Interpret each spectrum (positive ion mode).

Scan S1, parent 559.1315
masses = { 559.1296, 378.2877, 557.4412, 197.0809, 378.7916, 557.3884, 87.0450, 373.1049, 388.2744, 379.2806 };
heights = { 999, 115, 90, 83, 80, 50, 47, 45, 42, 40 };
Fragments with one fitting formula: 87.0450 C4H7O2+. It comes off at 10.5 min.

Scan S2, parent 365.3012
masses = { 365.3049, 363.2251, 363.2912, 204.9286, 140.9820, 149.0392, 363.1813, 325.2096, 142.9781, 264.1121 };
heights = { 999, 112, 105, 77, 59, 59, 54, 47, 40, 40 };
Tentative composition C21H42NaO3+. A better scan would help confirm this. It comes off at 10.4 min.

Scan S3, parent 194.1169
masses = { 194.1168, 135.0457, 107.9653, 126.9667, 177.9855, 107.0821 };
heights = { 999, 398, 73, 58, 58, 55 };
Ion formula C11H16NO2+; adduct and structure open. A better scan would help confirm this. It comes off at 10.3 min.

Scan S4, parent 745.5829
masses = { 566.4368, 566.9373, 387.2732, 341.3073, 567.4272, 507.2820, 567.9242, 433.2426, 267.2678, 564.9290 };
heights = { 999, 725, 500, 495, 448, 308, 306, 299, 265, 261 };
Tentative composition C41H82N2O7P+. A better scan would help confirm this. It comes off at 10.6 min.

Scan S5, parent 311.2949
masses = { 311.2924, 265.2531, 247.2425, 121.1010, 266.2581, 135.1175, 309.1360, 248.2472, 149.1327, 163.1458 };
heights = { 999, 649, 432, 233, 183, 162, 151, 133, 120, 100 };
Tentatively the lipid FA 18:1 ethyl ester (C20H38O2, [M+H]+). It comes off at 10.3 min.
Assigned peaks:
  121.1010: C9H13+
  135.1175: C10H15+
  149.1327: C11H17+
  247.2425: C18H31+ (loss of C2H8O2)
  265.2531: C18H33O+ (loss of C2H6O)
  311.2924: C20H39O2+ precursor

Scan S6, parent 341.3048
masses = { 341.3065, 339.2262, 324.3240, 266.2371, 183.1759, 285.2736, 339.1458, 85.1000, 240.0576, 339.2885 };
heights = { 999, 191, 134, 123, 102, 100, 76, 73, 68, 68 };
Tentative composition C21H41O3+. A better scan would help confirm this. It comes off at 10.5 min.

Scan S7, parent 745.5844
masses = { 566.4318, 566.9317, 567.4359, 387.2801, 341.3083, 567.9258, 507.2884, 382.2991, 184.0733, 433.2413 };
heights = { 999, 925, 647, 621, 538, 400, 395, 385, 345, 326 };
Tentative composition C41H82N2O7P+. A better scan would help confirm this. It comes off at 10.7 min.
Assigned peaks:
  184.0733: C5H15NO4P+
  433.2413: C20H38N2O6P+

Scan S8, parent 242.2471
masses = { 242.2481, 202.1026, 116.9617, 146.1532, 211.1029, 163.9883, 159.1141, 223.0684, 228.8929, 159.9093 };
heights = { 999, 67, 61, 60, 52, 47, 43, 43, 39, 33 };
Ion formula C15H32NO+; adduct and structure open. A better scan would help confirm this. It comes off at 10.2 min.

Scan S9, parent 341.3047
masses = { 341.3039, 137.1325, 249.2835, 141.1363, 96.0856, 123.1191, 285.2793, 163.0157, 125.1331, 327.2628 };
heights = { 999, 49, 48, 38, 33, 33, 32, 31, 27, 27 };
Ion formula C21H41O3+; adduct and structure open. A better scan would help confirm this. It comes off at 10.6 min.

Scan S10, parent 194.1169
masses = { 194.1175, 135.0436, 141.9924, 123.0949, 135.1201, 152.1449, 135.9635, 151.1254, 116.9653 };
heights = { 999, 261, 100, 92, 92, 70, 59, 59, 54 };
Tentative composition C11H16NO2+. A better scan would help confirm this. It comes off at 10.3 min.

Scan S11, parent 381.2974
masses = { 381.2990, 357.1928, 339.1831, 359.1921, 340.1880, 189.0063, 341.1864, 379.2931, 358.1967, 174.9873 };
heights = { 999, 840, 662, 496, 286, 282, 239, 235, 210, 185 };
Tentative composition C21H42NaO4+. A better scan would help confirm this. Much of the strong signal is not assigned to this ion. It comes off at 10.5 min.

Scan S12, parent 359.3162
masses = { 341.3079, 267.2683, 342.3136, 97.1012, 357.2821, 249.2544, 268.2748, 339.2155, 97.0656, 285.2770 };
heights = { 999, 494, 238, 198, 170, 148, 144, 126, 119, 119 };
Tentatively the lipid MG 18:0 (C21H42O4, [M+H]+). It comes off at 10.5 min.
Assigned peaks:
  97.0656: C6H9O+
  97.1012: C7H13+
  267.2683: C18H35O+ (loss of C3H8O3)
  285.2770: C18H37O2+ (loss of C3H6O2)
  341.3079: C21H41O3+ (loss of H2O)

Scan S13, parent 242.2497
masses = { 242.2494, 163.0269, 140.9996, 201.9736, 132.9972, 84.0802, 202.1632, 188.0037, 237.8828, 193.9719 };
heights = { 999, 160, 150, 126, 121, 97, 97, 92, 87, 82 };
Ion formula C15H32NO+; adduct and structure open. A better scan would help confirm this. It comes off at 10.1 min.

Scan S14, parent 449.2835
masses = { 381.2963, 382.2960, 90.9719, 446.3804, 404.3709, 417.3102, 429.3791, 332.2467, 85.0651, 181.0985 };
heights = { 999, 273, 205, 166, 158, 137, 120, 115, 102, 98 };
Ranked ion formulas (unconfirmed): C25H41N2O3S+ (69% of fragment height). It comes off at 10.8 min.

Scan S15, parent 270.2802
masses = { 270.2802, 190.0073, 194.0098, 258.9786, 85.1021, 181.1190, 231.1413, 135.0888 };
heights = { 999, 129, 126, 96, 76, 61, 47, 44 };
Tentative composition C17H36NO+. A better scan would help confirm this. It comes off at 11.0 min.

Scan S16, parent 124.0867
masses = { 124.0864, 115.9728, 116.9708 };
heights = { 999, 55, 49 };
Tentative composition C6H10N3+. A better scan would help confirm this. It comes off at 10.9 min.

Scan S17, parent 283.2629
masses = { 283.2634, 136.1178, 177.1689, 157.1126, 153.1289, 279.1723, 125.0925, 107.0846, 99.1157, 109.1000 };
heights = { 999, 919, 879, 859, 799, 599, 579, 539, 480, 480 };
Ion formula C18H35O2+; adduct and structure open. A better scan would help confirm this. Much of the strong signal is not assigned to this ion. It comes off at 10.5 min.

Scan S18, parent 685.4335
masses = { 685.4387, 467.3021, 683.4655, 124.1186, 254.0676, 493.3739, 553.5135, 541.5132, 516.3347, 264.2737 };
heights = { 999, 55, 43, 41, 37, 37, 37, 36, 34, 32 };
Tentative composition C42H63NaO4P+. This ion alone may not settle the call. It comes off at 10.7 min.

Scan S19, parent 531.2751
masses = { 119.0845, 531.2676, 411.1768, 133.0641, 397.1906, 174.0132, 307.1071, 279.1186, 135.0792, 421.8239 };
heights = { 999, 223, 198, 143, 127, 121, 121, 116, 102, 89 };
Tentative composition C33H39O6+. This ion alone may not settle the call. It comes off at 10.0 min.
Assigned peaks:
  119.0845: C9H11+
  133.0641: C9H9O+
  135.0792: C9H11O+
  279.1186: C22H15+
  397.1906: C31H25+
  411.1768: C24H27O6+
  531.2676: C33H39O6+ precursor

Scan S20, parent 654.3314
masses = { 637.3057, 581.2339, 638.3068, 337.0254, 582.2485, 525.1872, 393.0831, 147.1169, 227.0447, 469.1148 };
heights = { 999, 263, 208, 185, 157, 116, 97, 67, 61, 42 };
Tentative composition C33H54NO8P2+. This spectrum alone may not be enough to confirm it. It comes off at 10.2 min.
Possible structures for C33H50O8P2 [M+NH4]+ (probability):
  CC(C)(C)c1ccc(OP2(=O)OCC3(CO2)COP(=O)(Oc2ccc(C(C)(C)C)cc2C(C)(C)C)OC3)c(C(C)(C)C)c1: 0.30
  not listed: 0.70
Assigned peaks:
  147.1169: C11H15+
  227.0447: C10H12O4P+
  393.0831: C15H23O8P2+
  469.1148: C21H27O8P2+
  637.3057: C33H51O8P2+ (loss of NH3)

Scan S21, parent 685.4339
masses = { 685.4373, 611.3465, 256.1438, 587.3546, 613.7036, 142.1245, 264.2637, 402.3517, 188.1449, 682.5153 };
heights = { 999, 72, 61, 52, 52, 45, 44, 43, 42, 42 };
Ion formula C42H63NaO4P+; adduct and structure open. This ion alone may not settle the call. It comes off at 10.5 min.

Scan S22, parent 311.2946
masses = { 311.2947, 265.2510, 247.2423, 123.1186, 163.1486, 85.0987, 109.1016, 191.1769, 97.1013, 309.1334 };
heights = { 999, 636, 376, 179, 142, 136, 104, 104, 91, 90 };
Likely formula C20H38O2 ([M+H]+, ion C20H39O2+). It comes off at 10.3 min.
Assigned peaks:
  97.1013: C7H13+
  109.1016: C8H13+
  163.1486: C12H19+
  247.2423: C18H31+ (loss of C2H8O2)
  265.2510: C18H33O+ (loss of C2H6O)
  311.2947: C20H39O2+ precursor

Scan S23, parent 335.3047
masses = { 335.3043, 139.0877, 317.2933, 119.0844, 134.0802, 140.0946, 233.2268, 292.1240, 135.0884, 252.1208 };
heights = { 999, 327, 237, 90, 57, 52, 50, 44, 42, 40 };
Tentative composition C21H39N2O+. A better scan would help confirm this. It comes off at 10.8 min.
Assigned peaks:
  119.0844: C9H11+
  139.0877: C7H11N2O+
  233.2268: C17H29+
  317.2933: C21H37N2+ (loss of H2O)
  335.3043: C21H39N2O+ precursor

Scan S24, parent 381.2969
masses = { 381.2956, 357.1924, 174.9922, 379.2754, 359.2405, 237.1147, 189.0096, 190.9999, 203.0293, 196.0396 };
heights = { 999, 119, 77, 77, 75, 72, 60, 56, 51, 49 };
Tentative composition C21H42NaO4+. A better scan would help confirm this. It comes off at 10.4 min.

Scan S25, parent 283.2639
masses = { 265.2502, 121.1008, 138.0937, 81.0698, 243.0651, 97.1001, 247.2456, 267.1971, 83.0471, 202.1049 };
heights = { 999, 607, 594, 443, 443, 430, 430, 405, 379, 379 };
Tentatively the lipid FA 18:1 (C18H34O2, [M+H]+). Much of the strong signal is not assigned to this ion. It comes off at 10.5 min.

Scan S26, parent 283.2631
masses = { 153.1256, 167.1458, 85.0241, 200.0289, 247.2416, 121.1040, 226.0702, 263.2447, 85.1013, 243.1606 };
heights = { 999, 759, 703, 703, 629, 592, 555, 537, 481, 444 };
Tentative composition C18H35O2+. Much of the strong signal is not assigned to this ion. It comes off at 10.5 min.

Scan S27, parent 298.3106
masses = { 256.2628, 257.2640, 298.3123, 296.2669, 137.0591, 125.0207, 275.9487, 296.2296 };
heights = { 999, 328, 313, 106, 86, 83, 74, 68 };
Likely formula C19H39NO ([M+H]+, ion C19H40NO+). It comes off at 10.8 min.
Possible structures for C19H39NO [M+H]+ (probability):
  Hexadecanoic acid propylamide, CCCCCCCCCCCCCCCC(=O)NCCC: 0.20
  Palmitoylisopropylamide, CCCCCCCCCCCCCCCC(=O)NC(C)C: 0.07
  not listed: 0.73
Assigned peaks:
  256.2628: C16H34NO+ (loss of C3H6)
  298.3123: C19H40NO+ precursor

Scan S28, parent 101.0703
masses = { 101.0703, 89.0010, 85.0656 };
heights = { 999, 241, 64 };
Tentative composition C4H9N2O+. A better scan would help confirm this. It comes off at 10.8 min.

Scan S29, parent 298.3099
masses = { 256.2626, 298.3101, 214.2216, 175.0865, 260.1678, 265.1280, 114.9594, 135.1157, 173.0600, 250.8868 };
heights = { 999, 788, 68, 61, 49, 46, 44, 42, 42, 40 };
Likely formula C19H39NO ([M+H]+, ion C19H40NO+). It comes off at 10.8 min.
Possible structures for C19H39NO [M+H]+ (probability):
  Hexadecanoic acid propylamide, CCCCCCCCCCCCCCCC(=O)NCCC: 0.11
  Palmitoylisopropylamide, CCCCCCCCCCCCCCCC(=O)NC(C)C: 0.08
  not listed: 0.81
Assigned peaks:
  135.1157: C10H15+
  256.2626: C16H34NO+ (loss of C3H6)
  298.3101: C19H40NO+ precursor

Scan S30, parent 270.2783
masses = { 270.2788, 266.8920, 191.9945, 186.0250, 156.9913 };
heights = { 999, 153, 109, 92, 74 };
Tentative composition C17H36NO+. A better scan would help confirm this. It comes off at 11.0 min.

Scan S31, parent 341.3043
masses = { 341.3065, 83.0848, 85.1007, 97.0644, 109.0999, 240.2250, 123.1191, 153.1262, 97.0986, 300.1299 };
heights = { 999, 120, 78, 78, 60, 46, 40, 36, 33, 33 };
Tentative composition C21H41O3+. It comes off at 10.6 min.
Possible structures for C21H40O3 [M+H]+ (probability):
  Glycidyl stearate, CCCCCCCCCCCCCCCCCC(=O)OCC1CO1: 0.24
  3-oxo-heneicosanoic acid, CCCCCCCCCCCCCCCCCCC(=O)CC(=O)O: 0.05
  3-hydroxypropyl (E)-octadec-9-enoate, CCCCCCCCC=CCCCCCCCC(=O)OCCCO: 0.05
  not listed: 0.66
Assigned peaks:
  83.0848: C6H11+
  85.1007: C6H13+
  97.0644: C6H9O+
  109.0999: C8H13+
  153.1262: C10H17O+
  341.3065: C21H41O3+ precursor

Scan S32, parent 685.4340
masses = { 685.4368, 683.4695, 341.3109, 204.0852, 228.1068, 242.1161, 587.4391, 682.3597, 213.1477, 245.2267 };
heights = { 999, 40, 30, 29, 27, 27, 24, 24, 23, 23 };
Ion formula C42H63NaO4P+; adduct and structure open. This ion alone may not settle the call. It comes off at 10.7 min.

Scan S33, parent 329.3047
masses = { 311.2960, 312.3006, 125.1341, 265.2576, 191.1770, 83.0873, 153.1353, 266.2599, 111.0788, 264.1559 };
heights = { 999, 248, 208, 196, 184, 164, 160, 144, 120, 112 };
Ion formula C20H41O3+; adduct and structure open. It comes off at 10.4 min.

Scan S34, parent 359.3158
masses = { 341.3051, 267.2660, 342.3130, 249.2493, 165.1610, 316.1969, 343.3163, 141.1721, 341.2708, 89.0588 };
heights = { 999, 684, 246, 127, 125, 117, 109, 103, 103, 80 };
Likely formula C21H42O4 ([M+H]+, ion C21H43O4+). It comes off at 10.4 min.
Assigned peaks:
  267.2660: C18H35O+ (loss of C3H8O3)
  341.3051: C21H41O3+ (loss of H2O)

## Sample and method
Organism: Mus musculus
Acquired on: maXis
Preparation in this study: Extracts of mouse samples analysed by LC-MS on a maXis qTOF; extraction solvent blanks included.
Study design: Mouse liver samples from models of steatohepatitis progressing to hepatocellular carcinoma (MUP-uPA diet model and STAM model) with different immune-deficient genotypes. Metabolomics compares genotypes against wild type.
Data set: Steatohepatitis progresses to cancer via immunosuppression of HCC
Tags: HCC, NAFLD, NASH
